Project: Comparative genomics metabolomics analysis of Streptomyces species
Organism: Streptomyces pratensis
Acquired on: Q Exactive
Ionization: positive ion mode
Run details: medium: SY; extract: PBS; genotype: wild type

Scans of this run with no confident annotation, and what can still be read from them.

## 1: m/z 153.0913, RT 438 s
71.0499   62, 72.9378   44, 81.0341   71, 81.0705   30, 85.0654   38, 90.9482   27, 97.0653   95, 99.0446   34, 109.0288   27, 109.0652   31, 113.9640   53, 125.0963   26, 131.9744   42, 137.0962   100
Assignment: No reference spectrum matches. Formula: undetermined. Mass differences fit CO to 125.0963. Low-mass fragments fit 137.0962 C9H13O+, 109.0652 C7H9O+, 109.0288 C6H5O2+, 99.0446 C5H7O2+, 97.0653 C6H9O+, 85.0654 C5H9O+, 81.0705 C6H9+, 81.0341 C5H5O+.

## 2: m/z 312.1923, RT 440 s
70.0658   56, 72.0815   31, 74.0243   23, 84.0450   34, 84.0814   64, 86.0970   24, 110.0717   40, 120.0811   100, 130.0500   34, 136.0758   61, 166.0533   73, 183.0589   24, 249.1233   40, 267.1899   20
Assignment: C15H26N3O4+; most likely C15H25N3O4 as [M+H]+. No structure assigned. Likely class: Carboxylic acids and derivatives. A better scan would help confirm this.
Structure candidates for C15H25N3O4 [M+H]+, most likely first: Val-pro-pro, CC(C)C(N)C(=O)N1CCCC1C(=O)N1CCCC1C(=O)O (0.06); Pro-Val-Pro, CC(C)C(NC(=O)C1CCCN1)C(=O)N1CCCC1C(=O)O (0.05); something else (0.89)

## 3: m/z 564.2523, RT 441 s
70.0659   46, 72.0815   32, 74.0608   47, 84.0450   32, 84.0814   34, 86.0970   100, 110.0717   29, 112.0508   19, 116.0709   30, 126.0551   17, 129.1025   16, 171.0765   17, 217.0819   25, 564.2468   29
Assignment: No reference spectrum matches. Formula: undetermined. Low-mass fragments fit 126.0551 C6H8NO2+, 116.0709 C5H10NO2+, 112.0508 C4H6N3O+, 110.0717 C5H8N3+, 86.0970 C5H12N+, 84.0814 C5H10N+, 84.0450 C4H6NO+, 74.0608 C3H8NO+.

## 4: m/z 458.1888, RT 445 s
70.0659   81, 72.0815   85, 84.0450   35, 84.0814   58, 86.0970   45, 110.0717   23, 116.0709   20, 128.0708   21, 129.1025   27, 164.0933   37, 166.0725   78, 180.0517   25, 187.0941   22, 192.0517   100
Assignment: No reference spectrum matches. Formula: undetermined. Low-mass fragments fit 166.0725 C6H8N5O+, 164.0933 C7H10N5+, 129.1025 C6H13N2O+, 110.0717 C5H8N3+, 86.0970 C5H12N+, 84.0814 C5H10N+, 84.0450 C4H6NO+, 72.0815 C4H10N+.

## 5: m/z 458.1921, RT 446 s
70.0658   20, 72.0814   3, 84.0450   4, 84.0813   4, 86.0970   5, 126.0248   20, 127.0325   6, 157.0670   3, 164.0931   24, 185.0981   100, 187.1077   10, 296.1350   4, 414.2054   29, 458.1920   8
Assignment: Best ion formula, uncertain: C23H28N3O7+. The call may need more than this one scan. Some main peaks are unassigned, so the spectrum may be mixed.

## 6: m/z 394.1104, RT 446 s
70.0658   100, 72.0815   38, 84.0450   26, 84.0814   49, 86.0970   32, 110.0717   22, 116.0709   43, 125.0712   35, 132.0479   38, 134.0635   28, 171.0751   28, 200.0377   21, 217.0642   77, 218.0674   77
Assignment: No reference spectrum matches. Ranked ion formulas (unconfirmed): C14H24N3O6S2+ 0.17; C17H21ClN5O2S+ 0.08. Low-mass fragments fit 125.0712 C6H9N2O+, 116.0709 C5H10NO2+, 110.0717 C5H8N3+, 86.0970 C5H12N+, 84.0814 C5H10N+, 84.0450 C4H6NO+, 72.0815 C4H10N+, 70.0658 C4H8N+.

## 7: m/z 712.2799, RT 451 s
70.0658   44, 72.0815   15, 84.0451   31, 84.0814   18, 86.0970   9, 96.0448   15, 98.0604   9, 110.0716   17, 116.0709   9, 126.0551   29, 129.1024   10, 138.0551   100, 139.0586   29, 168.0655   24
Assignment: Best ion formula, uncertain: C28H46N3O18+.

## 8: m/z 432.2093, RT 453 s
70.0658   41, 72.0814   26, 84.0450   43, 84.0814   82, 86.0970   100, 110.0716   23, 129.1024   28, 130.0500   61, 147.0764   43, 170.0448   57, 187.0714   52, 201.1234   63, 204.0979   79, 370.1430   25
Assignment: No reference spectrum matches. Ranked ion formulas (unconfirmed): C17H30N5O8+ 0.16. Low-mass fragments fit 147.0764 C5H11N2O3+, 130.0500 C5H8NO3+, 129.1024 C6H13N2O+, 86.0970 C5H12N+, 84.0814 C5H10N+, 84.0450 C4H6NO+, 72.0814 C4H10N+, 70.0658 C4H8N+.

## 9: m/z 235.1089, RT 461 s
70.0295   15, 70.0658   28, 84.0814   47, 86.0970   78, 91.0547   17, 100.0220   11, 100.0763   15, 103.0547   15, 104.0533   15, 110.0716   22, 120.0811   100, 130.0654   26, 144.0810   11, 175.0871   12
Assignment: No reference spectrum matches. Formula: undetermined. Mass differences fit C2H4O2 to 175.0871. Low-mass fragments fit 130.0654 C9H8N+, 120.0811 C8H10N+, 110.0716 C5H8N3+, 100.0763 C5H10NO+, 91.0547 C7H7+, 86.0970 C5H12N+, 84.0814 C5H10N+, 70.0658 C4H8N+.

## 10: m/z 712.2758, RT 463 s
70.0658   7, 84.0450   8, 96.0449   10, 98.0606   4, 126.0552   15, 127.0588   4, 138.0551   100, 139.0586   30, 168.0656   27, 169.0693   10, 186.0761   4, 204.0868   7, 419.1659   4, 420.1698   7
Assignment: Best ion formula, uncertain: C28H46N3O18+.

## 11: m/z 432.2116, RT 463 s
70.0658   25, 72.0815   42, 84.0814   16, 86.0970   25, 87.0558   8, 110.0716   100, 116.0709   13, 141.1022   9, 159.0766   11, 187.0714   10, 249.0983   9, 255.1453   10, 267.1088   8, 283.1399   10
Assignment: Best ion formula, uncertain: C20H31N3NaO6+. This ion alone may not settle the call.

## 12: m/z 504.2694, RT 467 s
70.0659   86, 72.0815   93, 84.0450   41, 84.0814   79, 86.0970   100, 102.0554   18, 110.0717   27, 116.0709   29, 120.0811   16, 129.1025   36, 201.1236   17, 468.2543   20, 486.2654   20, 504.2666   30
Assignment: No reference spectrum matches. Formula: undetermined. Low-mass fragments fit 129.1025 C6H13N2O+, 116.0709 C5H10NO2+, 110.0717 C5H8N3+, 102.0554 C4H8NO2+, 86.0970 C5H12N+, 84.0814 C5H10N+, 84.0450 C4H6NO+, 72.0815 C4H10N+.

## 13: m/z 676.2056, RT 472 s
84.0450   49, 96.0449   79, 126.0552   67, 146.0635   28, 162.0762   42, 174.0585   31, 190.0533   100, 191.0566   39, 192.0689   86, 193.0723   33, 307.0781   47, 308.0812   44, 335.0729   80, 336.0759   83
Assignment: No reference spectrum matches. Formula: undetermined. Low-mass fragments fit 126.0552 C6H8NO2+, 96.0449 C5H6NO+, 84.0450 C4H6NO+.

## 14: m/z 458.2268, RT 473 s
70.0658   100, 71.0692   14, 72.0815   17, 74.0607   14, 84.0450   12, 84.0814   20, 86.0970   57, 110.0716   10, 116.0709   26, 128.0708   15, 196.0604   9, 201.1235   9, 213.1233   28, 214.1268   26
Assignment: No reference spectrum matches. Formula: undetermined. Low-mass fragments fit 128.0708 C6H10NO2+, 116.0709 C5H10NO2+, 86.0970 C5H12N+, 84.0814 C5H10N+, 84.0450 C4H6NO+, 74.0607 C3H8NO+, 72.0815 C4H10N+, 70.0658 C4H8N+.

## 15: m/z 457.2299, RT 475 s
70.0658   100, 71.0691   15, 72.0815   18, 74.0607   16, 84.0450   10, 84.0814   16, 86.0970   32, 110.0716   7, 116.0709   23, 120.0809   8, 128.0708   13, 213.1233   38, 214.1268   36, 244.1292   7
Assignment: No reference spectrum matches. Formula: undetermined. Low-mass fragments fit 128.0708 C6H10NO2+, 116.0709 C5H10NO2+, 86.0970 C5H12N+, 84.0814 C5H10N+, 84.0450 C4H6NO+, 74.0607 C3H8NO+, 72.0815 C4H10N+, 70.0658 C4H8N+.

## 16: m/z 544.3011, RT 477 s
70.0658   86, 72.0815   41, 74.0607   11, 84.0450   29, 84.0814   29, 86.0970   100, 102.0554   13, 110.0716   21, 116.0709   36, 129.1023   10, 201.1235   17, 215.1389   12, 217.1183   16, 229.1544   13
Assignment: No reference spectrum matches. Ranked ion formulas (unconfirmed): C29H42N3O7+ 0.27. Low-mass fragments fit 116.0709 C5H10NO2+, 110.0716 C5H8N3+, 102.0554 C4H8NO2+, 86.0970 C5H12N+, 84.0814 C5H10N+, 84.0450 C4H6NO+, 72.0815 C4H10N+, 70.0658 C4H8N+.

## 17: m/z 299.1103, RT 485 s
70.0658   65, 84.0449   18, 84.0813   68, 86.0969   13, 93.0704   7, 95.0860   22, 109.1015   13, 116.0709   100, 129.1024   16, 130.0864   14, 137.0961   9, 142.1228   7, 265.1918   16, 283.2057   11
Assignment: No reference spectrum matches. Ranked ion formulas (unconfirmed): C10H15N6O5+ 0.14. Low-mass fragments fit 130.0864 C6H12NO2+, 129.1024 C6H13N2O+, 116.0709 C5H10NO2+, 95.0860 C7H11+, 86.0969 C5H12N+, 84.0813 C5H10N+, 84.0449 C4H6NO+, 70.0658 C4H8N+.

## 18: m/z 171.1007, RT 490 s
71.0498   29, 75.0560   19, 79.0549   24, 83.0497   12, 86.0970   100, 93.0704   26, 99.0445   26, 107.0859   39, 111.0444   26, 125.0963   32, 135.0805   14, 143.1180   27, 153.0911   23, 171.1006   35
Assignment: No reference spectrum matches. Formula: undetermined. Mass differences fit H2O to 153.0911, 2 H2O to 135.0805, CH2O2 to 125.0963, CH2O2 + H2O to 107.0859. Low-mass fragments fit 125.0963 C8H13O+, 111.0444 C6H7O2+, 107.0859 C8H11+, 99.0445 C5H7O2+, 93.0704 C7H9+, 83.0497 C5H7O+, 79.0549 C6H7+, 71.0498 C4H7O+.

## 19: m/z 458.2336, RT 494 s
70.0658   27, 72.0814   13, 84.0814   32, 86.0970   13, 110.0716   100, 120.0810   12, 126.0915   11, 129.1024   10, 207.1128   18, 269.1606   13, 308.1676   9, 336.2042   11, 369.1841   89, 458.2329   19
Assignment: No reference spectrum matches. Formula: undetermined. Low-mass fragments fit 129.1024 C6H13N2O+, 126.0915 C7H12NO+, 120.0810 C8H10N+, 110.0716 C5H8N3+, 86.0970 C5H12N+, 84.0814 C5H10N+, 72.0814 C4H10N+, 70.0658 C4H8N+.

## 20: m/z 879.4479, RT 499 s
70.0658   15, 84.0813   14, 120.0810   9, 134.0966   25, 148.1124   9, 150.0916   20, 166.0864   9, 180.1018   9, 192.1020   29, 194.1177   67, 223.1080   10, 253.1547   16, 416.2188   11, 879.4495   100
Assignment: C45H63N6O12+; most likely C45H62N6O12 as [M+H]+. No structure assigned.

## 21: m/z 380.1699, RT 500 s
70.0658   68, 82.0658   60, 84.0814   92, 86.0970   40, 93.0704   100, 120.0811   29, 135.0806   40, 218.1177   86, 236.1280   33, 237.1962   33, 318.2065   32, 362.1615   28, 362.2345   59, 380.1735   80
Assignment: Main product ions: 218.1177 C13H16NO2+, 93.0704 C7H9+, 86.0970 C5H12N+, 84.0814 C5H10N+, 82.0658 C5H8N+, 70.0658 C4H8N+. Best ion formula, uncertain: C19H26NO7+.

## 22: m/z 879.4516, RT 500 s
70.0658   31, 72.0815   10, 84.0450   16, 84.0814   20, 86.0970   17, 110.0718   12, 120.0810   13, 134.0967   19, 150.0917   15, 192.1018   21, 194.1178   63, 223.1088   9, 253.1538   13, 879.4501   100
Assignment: Main product ions: 194.1178 C11H16NO2+, 192.1018 C11H14NO2+, 84.0814 C5H10N+, 70.0658 C4H8N+. C45H63N6O12+; most likely C45H62N6O12 as [M+H]+. No structure assigned.

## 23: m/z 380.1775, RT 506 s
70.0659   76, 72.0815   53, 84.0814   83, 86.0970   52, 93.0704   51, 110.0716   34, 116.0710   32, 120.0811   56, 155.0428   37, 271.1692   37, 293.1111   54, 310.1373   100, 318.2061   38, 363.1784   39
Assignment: C16H27N3NaO6+; most likely C16H27N3O6 as [M+Na]+. No structure assigned. This ion alone may not settle the call.

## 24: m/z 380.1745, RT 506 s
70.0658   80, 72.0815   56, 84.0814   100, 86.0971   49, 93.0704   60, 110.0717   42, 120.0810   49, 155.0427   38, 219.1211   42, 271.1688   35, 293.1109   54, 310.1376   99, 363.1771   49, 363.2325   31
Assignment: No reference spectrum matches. Formula: undetermined. Low-mass fragments fit 120.0810 C8H10N+, 110.0717 C5H8N3+, 93.0704 C7H9+, 86.0971 C5H12N+, 84.0814 C5H10N+, 70.0658 C4H8N+.

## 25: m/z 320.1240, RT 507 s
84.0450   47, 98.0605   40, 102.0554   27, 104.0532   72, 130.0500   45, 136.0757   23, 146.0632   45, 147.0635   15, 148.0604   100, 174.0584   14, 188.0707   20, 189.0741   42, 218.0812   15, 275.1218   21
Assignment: C15H18N3O5+; most likely C15H17N3O5 as [M+H]+. No structure assigned. A better scan would help confirm this.

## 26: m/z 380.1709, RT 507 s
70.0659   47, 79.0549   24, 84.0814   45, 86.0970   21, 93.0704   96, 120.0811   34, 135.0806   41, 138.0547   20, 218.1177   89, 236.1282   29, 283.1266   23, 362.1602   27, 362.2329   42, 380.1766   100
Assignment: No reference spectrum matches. Formula: undetermined. Mass differences fit H2O to 362.1602, C6H10O5 to 218.1177. Low-mass fragments fit 135.0806 C9H11O+, 120.0811 C8H10N+, 93.0704 C7H9+, 86.0970 C5H12N+, 84.0814 C5H10N+, 79.0549 C6H7+.

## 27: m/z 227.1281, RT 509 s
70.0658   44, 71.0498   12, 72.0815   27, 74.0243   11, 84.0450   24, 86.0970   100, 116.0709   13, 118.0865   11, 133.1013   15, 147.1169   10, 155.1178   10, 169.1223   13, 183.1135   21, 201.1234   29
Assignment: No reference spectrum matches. Formula: undetermined. Low-mass fragments fit 169.1223 C10H17O2+, 155.1178 C8H15N2O+, 133.1013 C10H13+, 118.0865 C5H12NO2+, 86.0970 C5H12N+, 72.0815 C4H10N+, 71.0498 C4H7O+, 70.0658 C4H8N+.

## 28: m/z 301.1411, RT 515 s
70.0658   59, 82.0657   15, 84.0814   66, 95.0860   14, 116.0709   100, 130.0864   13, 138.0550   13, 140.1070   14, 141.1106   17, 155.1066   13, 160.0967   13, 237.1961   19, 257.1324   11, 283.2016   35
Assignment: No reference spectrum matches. Formula: undetermined. Low-mass fragments fit 160.0967 C7H14NO3+, 140.1070 C8H14NO+, 138.0550 C7H8NO2+, 116.0709 C5H10NO2+, 95.0860 C7H11+, 84.0814 C5H10N+, 82.0657 C5H8N+, 70.0658 C4H8N+.

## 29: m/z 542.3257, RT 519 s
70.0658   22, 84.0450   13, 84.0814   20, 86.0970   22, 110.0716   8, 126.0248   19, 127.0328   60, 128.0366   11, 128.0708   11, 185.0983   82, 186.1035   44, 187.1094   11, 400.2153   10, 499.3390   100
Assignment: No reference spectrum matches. Formula: undetermined. Low-mass fragments fit 128.0708 C6H10NO2+, 110.0716 C5H8N3+, 86.0970 C5H12N+, 84.0814 C5H10N+, 84.0450 C4H6NO+, 70.0658 C4H8N+.
